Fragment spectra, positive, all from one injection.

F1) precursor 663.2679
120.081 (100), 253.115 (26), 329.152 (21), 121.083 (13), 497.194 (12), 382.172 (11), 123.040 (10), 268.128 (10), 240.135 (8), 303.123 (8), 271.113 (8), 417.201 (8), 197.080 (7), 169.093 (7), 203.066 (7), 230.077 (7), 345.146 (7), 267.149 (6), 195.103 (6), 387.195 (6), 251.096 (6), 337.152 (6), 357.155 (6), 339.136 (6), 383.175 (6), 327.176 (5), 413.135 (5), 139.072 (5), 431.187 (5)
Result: No annotation. It comes off at 246 s.

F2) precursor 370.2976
85.029 (100, C4H5O2+), 370.298 (26, precursor), 123.082 (15), 209.078 (14), 144.102 (11, C7H14NO2+), 121.103 (11, C9H13+), 97.066 (9, C6H9O+), 123.043 (8), 109.103 (7, C8H13+), 137.097 (6, C9H13O+), 311.222 (6, C18H31O4+ (C3H9N lost)), 135.118 (6, C10H15+), 139.112 (6, C9H15O+), 137.057 (5), 95.086 (5, C7H11+), 93.070 (5, C7H9+), 107.086 (4, C8H11+), 149.132 (4, C11H17+), 109.067 (4), 81.070 (4), 181.087 (4), 177.090 (4), 183.067 (4), 368.213 (4), 95.048 (4), 210.082 (4), 268.267 (4), 84.082 (3), 121.064 (3), 139.075 (3), 209.189 (3), 105.069 (3), 123.119 (3), 173.061 (3), 255.125 (3), 96.090 (3)
Result: Ion formula probably C21H40NO4+. (p = 0.82). It comes off at 387 s.

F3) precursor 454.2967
313.277 (100, C19H37O3+ (C2H8NO4P lost)), 314.282 (17), 123.081 (16), 123.043 (14), 137.058 (11), 267.124 (10), 193.085 (9), 282.281 (9, C18H36NO+ (C3H9O6P lost)), 155.011 (8), 197.081 (8), 97.066 (8, C6H9O+), 209.082 (8), 239.240 (7, C16H31O+), 177.088 (7), 237.110 (6), 181.085 (6), 121.062 (6), 223.096 (6, C12H15O4+), 207.103 (6, C12H15O3+), 151.071 (6), 163.076 (6, C10H11O2+), 113.060 (5, C6H9O2+), 221.119 (5, C13H17O3+), 251.092 (5), 121.103 (5, C9H13+), 153.093 (4), 253.106 (4), 183.062 (4), 107.086 (4, C8H11+), 265.110 (4), 193.128 (4), 169.090 (4), 177.132 (4), 295.150 (4), 207.030 (3), 249.113 (3)
Result: A weak lead: LPE 16:0, C21H44NO7P, [M+H]+. (p = 0.56). It comes off at 416 s.

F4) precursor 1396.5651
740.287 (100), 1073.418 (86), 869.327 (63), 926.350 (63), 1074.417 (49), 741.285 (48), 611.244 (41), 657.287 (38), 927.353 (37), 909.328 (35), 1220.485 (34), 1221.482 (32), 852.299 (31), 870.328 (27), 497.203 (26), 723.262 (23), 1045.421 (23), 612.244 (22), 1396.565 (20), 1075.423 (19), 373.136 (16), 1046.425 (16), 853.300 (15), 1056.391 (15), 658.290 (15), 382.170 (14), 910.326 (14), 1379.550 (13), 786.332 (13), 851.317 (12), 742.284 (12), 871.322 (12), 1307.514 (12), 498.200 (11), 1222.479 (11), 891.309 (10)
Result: Mass differences fit NH3 to 1379.550. It comes off at 251 s.

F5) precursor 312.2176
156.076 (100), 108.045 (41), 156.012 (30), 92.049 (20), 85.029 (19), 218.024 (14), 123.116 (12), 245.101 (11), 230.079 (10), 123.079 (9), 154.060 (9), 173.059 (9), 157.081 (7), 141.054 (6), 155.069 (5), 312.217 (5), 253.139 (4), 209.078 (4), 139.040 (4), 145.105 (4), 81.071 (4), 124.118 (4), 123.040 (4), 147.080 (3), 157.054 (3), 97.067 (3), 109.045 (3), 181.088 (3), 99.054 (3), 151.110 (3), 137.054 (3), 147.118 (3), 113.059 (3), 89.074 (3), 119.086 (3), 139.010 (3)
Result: The ion is C17H30NO4+. This scan alone may not settle the call. Much of the strong signal is not assigned to this ion. It comes off at 267 s.

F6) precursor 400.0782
152.070 (100), 92.050 (63), 168.065 (56), 185.052 (52), 138.055 (50), 122.060 (45), 336.115 (31, C16H16F2N3O3+ (O2S lost)), 400.078 (28, precursor), 303.082 (27), 304.088 (17), 321.094 (14), 170.080 (13), 274.079 (12), 198.060 (11), 153.077 (10), 306.069 (8), 137.046 (7), 169.071 (6), 255.121 (5), 320.085 (5), 139.058 (5), 140.070 (5), 93.053 (5), 139.007 (4, C3H7O4S+), 123.039 (4), 305.088 (4), 136.038 (4), 337.118 (3), 123.065 (3), 197.078 (3), 209.079 (3), 292.092 (3), 289.063 (3), 113.059 (3), 153.022 (3), 186.054 (3)
Result: [M+H]+ of C16H15F2N3O5S, probably COc1ccnc(CS(=O)(=O)c2nc3ccc(OC(F)F)cc3[nH]2)c1OC. Likely class: Benzimidazoles. (p = 0.80). It comes off at 281 s.
Chance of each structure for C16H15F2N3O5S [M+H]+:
- COc1ccnc(CS(=O)(=O)c2nc3ccc(OC(F)F)cc3[nH]2)c1OC, p=0.80
- none of these, p=0.20

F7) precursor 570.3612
184.075 (100), 570.367 (27), 104.108 (22, C5H14NO+), 123.043 (18), 185.079 (17), 181.084 (9), 123.080 (9), 197.080 (9), 237.113 (8), 253.105 (8), 209.080 (7), 125.001 (7, C2H6O4P+), 193.084 (7), 295.152 (7), 195.099 (7), 255.122 (6), 267.126 (6), 179.107 (6, C11H15O2+), 137.059 (6), 251.129 (6, C14H19O4+), 325.165 (5), 329.159 (5), 221.115 (5, C13H17O3+), 311.148 (5), 552.352 (5), 323.152 (5), 341.169 (5, C14H30O7P+), 253.138 (5), 99.044 (5, C5H7O2+), 251.090 (4), 295.121 (4), 99.081 (4, C6H11O+), 258.112 (4), 97.067 (4), 223.094 (4), 313.167 (4)
Result: Likely the lipid LPC 22:5 (C30H52NO7P, [M+H]+). This scan alone may not settle the call. (p = 0.71). It comes off at 418 s.

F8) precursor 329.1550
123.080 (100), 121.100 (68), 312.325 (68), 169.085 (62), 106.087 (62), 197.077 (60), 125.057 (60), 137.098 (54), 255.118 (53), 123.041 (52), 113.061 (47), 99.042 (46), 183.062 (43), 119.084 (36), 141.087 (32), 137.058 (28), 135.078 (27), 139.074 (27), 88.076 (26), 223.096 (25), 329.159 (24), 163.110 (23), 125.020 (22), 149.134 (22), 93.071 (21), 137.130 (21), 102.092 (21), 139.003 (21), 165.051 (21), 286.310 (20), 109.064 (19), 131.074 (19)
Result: Fragments with one fitting formula: 149.134 C11H17+, 106.087 C4H12NO2+, 93.071 C7H9+, 88.076 C4H10NO+. It comes off at 430 s.

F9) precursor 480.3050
339.287 (100, C21H39O3+ (C2H8NO4P lost)), 340.290 (34), 308.292 (21, C20H38NO+ (C3H9O6P lost)), 123.041 (14), 123.080 (11), 95.085 (9, C7H11+), 97.064 (8, C6H9O+), 193.081 (8), 137.056 (7), 135.114 (7), 253.104 (7), 137.096 (7, C9H13O+), 209.075 (7), 109.064 (7, C7H9O+), 237.109 (7), 155.009 (6, C3H8O5P+), 478.323 (6), 121.101 (6, C9H13+), 169.086 (6, C9H13O3+), 157.017 (6), 179.067 (6), 99.043 (6, C5H7O2+), 165.054 (6, C9H9O3+), 341.292 (5), 293.137 (5), 109.099 (5, C8H13+), 265.248 (5), 309.296 (5), 153.051 (5), 177.088 (5), 223.092 (5), 113.057 (5), 181.078 (5), 267.114 (5), 349.164 (4), 263.125 (4, C15H19O4+)
Result: Likely the lipid LPE 18:1 (C23H46NO7P, [M+H]+). (p = 0.76). It comes off at 426 s.

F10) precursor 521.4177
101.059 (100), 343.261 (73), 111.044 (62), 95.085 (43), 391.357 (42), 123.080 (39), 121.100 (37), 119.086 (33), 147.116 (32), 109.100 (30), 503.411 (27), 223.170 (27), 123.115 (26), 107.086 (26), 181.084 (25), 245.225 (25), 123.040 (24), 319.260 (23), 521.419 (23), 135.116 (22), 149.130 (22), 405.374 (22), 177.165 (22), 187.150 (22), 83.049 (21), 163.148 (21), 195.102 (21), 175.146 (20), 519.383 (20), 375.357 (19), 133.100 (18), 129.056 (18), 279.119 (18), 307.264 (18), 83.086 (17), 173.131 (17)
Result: Mass differences fit H2O to 503.411, C6H10O4 to 375.357. Fragments with one fitting formula: 83.086 C6H11+. Ranked ion formulas (unconfirmed): C27H57N2O7+, score 0.34. It comes off at 529 s.

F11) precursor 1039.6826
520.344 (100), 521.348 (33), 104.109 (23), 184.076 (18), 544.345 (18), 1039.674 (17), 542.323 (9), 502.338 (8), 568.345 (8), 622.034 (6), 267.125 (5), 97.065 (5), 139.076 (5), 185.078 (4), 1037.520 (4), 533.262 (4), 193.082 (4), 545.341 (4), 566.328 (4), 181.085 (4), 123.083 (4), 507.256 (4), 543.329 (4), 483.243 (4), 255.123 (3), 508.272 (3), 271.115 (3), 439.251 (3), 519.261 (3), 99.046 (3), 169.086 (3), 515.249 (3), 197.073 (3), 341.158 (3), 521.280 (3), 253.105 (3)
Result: The ion is C52H101N2O14P2+. This ion alone may not settle the call. Much of the strong signal is not assigned to this ion. It comes off at 409 s.

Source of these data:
Study organism: Homo sapiens
Instrument: maXis
This injection: extract: ethanol; method: C18 RP-UHPLC, positive polarity, Bruker maXis Impact
Data set: CIAO C18-LC-MS/MS Positive Polarity
MassIVE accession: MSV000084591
